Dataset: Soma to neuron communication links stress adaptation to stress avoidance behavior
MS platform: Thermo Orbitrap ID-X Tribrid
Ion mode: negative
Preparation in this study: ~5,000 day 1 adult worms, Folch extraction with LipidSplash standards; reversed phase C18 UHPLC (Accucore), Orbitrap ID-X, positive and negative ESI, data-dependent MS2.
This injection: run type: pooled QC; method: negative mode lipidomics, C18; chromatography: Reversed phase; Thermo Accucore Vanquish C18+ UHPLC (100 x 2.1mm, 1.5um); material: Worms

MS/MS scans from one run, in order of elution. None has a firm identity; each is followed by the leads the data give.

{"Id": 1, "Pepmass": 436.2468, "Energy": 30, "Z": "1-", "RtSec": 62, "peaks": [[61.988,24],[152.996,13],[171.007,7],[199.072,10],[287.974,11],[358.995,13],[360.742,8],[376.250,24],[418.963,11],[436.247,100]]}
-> Best ion formula, uncertain: C20H39NO7P-. A better scan would help confirm this.

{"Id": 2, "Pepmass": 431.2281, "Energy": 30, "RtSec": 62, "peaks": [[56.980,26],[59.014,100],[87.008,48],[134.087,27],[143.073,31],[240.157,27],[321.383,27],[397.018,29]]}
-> Composition C21H35O9-; not identified further. A better scan would help confirm this.

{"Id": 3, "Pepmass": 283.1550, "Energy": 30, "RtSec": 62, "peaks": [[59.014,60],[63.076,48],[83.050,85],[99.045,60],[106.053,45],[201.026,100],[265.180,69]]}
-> Best ion formula, uncertain: C15H23O5-. A better scan would help confirm this. The spectrum may be mixed.
